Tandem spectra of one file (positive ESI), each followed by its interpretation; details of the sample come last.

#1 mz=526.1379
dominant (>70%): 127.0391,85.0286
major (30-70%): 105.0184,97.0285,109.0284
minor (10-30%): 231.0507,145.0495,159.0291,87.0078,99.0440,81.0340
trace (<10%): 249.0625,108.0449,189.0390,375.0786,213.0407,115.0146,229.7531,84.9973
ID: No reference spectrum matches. No formula scored well. Low-mass fragments fit 159.0291 C6H7O5+, 127.0391 C6H7O3+, 109.0284 C6H5O2+, 105.0184 C3H5O4+, 99.0440 C5H7O2+, 97.0285 C5H5O2+, 87.0078 C3H3O3+, 85.0286 C4H5O2+, 81.0340 C5H5O+. Elutes at 4.2 min.

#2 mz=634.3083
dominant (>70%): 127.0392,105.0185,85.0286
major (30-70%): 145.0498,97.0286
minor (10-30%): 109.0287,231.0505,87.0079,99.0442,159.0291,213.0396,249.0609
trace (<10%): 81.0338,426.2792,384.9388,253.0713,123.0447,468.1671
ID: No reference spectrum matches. Formula candidates: C29H48NO14+ 0.80. Top candidate: [M+NH4]+ of C29H44O14. Under C29H48NO14+: fragment formulas: 249.0609 C9H13O8+, 231.0505 C9H11O7+, 213.0396 C9H9O6+, 159.0291 C6H7O5+, 145.0498 C6H9O4+, 127.0392 C6H7O3+, 109.0287 C6H5O2+, 105.0185 C3H5O4+, 99.0442 C5H7O2+, 97.0286 C5H5O2+, 87.0079 C3H3O3+, 85.0286 C4H5O2+, 81.0338 C5H5O+. Elutes at 4.2 min.

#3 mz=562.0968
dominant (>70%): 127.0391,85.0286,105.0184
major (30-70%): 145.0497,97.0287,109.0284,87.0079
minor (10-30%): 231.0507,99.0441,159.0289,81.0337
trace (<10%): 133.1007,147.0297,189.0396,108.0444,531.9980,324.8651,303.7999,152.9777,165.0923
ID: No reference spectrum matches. Formula candidates: C26H21NNaO12+ 0.11. Low-mass fragments fit 133.1007 C10H13+, 127.0391 C6H7O3+, 109.0284 C6H5O2+, 105.0184 C3H5O4+, 99.0441 C5H7O2+, 97.0287 C5H5O2+, 87.0079 C3H3O3+, 85.0286 C4H5O2+, 81.0337 C5H5O+. Elutes at 4.2 min.

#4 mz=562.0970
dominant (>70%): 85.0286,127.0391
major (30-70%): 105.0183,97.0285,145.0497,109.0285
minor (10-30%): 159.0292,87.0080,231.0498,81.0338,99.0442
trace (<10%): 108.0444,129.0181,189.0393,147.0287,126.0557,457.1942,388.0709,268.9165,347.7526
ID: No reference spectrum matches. Formula candidates: C21H25NO15P+ 0.25; C28H20NO12+ 0.09. Low-mass fragments fit 159.0292 C6H7O5+, 145.0497 C6H9O4+, 127.0391 C6H7O3+, 109.0285 C6H5O2+, 105.0183 C3H5O4+, 99.0442 C5H7O2+, 97.0285 C5H5O2+, 87.0080 C3H3O3+, 85.0286 C4H5O2+, 81.0338 C5H5O+. Elutes at 4.3 min.

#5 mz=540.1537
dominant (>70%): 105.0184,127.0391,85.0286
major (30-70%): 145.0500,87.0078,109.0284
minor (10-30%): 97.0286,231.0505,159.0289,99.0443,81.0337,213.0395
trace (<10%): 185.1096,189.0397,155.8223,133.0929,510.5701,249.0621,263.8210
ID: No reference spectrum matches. Formula candidates: C24H30NO11S+ 0.27. Low-mass fragments fit 127.0391 C6H7O3+, 109.0284 C6H5O2+, 105.0184 C3H5O4+, 99.0443 C5H7O2+, 97.0286 C5H5O2+, 87.0078 C3H3O3+, 85.0286 C4H5O2+, 81.0337 C5H5O+. Elutes at 4.3 min.

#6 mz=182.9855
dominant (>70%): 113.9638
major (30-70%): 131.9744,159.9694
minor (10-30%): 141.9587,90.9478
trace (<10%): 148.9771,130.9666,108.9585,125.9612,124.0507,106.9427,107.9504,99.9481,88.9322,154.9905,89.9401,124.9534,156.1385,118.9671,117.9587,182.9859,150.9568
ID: Reads as inorganic or metal-containing ion. Estimated probability 0.80. Elutes at 4.4 min.

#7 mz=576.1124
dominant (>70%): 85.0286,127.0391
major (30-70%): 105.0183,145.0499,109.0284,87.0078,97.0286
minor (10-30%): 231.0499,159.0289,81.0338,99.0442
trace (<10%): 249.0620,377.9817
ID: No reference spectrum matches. Formula candidates: C22H27NO15P+ 0.29. Low-mass fragments fit 145.0499 C6H9O4+, 127.0391 C6H7O3+, 109.0284 C6H5O2+, 105.0183 C3H5O4+, 99.0442 C5H7O2+, 97.0286 C5H5O2+, 87.0078 C3H3O3+, 85.0286 C4H5O2+, 81.0338 C5H5O+. Elutes at 4.5 min.

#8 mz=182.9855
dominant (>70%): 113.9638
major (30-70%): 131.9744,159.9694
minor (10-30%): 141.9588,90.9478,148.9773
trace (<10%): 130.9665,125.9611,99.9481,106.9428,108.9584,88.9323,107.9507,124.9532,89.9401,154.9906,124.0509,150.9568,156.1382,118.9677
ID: Reads as inorganic or metal-containing ion. Estimated probability 0.80. Elutes at 4.5 min.

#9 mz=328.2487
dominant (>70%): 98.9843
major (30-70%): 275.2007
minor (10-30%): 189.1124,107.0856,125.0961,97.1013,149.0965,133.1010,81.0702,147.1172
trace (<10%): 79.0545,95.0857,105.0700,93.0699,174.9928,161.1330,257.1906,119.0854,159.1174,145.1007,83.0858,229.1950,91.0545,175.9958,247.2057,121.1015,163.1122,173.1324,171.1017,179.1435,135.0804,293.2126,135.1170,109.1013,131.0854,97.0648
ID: The ion is C18H34NO4+. Estimated probability 0.93. Elutes at 4.6 min.
Annotated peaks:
- 275.2007: C18H27O2+
- 257.1906: C18H25O+
- 247.2057: C17H27O+
- 229.1950: C17H25+
- 189.1124: C9H17O4+
- 161.1330: C12H17+
- 159.1174: C12H15+
- 149.0965: C10H13O+
- 147.1172: C11H15+
- 145.1007: C11H13+
- 133.1010: C10H13+
- 125.0961: C8H13O+
- 121.1015: C9H13+
- 119.0854: C9H11+
- 107.0856: C8H11+
- 105.0700: C8H9+
- 97.1013: C7H13+
- 95.0857: C7H11+
- 93.0699: C7H9+
- 91.0545: C7H7+
- 83.0858: C6H11+
- 81.0702: C6H9+
- 79.0545: C6H7+

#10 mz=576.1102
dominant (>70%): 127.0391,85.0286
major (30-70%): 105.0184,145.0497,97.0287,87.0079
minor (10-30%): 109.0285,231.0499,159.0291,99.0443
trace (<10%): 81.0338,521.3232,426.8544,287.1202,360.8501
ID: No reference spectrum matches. No formula scored well. Low-mass fragments fit 159.0291 C6H7O5+, 127.0391 C6H7O3+, 109.0285 C6H5O2+, 105.0184 C3H5O4+, 99.0443 C5H7O2+, 97.0287 C5H5O2+, 87.0079 C3H3O3+, 85.0286 C4H5O2+, 81.0338 C5H5O+. Elutes at 4.6 min.

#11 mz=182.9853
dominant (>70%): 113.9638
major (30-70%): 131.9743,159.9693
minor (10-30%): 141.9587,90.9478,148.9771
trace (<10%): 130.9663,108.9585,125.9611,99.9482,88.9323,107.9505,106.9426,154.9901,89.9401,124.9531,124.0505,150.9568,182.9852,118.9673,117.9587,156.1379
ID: Reads as inorganic or metal-containing ion. Estimated probability 0.80. Elutes at 4.6 min.

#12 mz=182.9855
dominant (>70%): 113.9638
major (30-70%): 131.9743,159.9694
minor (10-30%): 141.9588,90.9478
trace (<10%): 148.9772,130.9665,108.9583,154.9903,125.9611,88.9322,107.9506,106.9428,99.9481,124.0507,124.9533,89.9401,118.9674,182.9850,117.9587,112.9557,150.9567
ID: Likely iron adduct ion: FeC5H7N2O2+. Estimated probability 0.91. Elutes at 4.7 min.

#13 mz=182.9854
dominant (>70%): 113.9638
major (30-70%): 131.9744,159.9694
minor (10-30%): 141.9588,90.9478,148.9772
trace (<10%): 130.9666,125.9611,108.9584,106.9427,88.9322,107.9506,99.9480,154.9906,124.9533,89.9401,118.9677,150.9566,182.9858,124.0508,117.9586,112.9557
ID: Likely iron adduct ion: FeC5H7N2O2+. Estimated probability 0.91. Elutes at 4.8 min.

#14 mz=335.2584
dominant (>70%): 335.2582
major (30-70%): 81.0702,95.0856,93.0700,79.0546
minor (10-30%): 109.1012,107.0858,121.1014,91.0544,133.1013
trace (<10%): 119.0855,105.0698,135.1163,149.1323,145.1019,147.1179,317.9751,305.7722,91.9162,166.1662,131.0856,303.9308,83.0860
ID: Tentatively the lipid MG 18:3 (C21H36O4, [M+H-H2O]+). Estimated probability 0.67. Elutes at 4.8 min.
Annotated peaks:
- 335.2582: C21H35O3+ precursor
- 149.1323: C11H17+
- 147.1179: C11H15+
- 145.1019: C11H13+
- 135.1163: C10H15+
- 133.1013: C10H13+
- 131.0856: C10H11+
- 121.1014: C9H13+
- 119.0855: C9H11+
- 109.1012: C8H13+
- 107.0858: C8H11+
- 105.0698: C8H9+
- 95.0856: C7H11+
- 93.0700: C7H9+
- 91.0544: C7H7+
- 83.0860: C6H11+
- 81.0702: C6H9+
- 79.0546: C6H7+

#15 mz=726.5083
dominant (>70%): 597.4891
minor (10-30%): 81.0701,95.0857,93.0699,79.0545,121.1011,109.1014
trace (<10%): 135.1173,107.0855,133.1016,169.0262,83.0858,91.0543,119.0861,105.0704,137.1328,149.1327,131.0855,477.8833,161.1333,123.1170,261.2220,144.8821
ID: Tentatively CCC=CCC=CCC=CCCCCCCCC(=O)OC(COC(=O)CCCCCCCC=CCC=CCCCCC)COP(=O)(O)OC or a related isomer (C40H69O8P, [M+NH4]+). Likely class: Glycerophospholipids. Estimated probability 0.66. Elutes at 4.9 min.
Annotated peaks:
- 597.4891: C39H65O4+
- 169.0262: C4H10O5P+
- 135.1173: C10H15+
- 133.1016: C10H13+
- 121.1011: C9H13+
- 119.0861: C9H11+
- 109.1014: C8H13+
- 107.0855: C8H11+
- 95.0857: C7H11+
- 93.0699: C7H9+
- 91.0543: C7H7+
- 83.0858: C6H11+
- 81.0701: C6H9+
- 79.0545: C6H7+
Ranked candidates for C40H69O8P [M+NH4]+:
- CCC=CCC=CCC=CCCCCCCCC(=O)OC(COC(=O)CCCCCCCC=CCC=CCCCCC)COP(=O)(O)OC (0.66)
- CCC=CCC=CCC=CCCCCCCCCCC(=O)OC(COC(=O)CCCCCCCC=CCC=CCCC)COP(=O)(O)OC (0.04)
- not listed (0.30)

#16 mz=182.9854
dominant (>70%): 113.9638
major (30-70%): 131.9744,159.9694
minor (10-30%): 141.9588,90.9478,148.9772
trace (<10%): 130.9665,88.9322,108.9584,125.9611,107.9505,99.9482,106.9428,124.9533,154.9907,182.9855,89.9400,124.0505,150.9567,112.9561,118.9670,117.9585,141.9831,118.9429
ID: Likely iron adduct ion: FeC5H7N2O2+. Estimated probability 0.91. Elutes at 4.9 min.

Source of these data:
Source: Cucumis melo
Acquired on: Q Exactive
Sample: material: leaf 3; treatment: Pseudomonas 1606 and 3610 together
Data set: bacterized plants
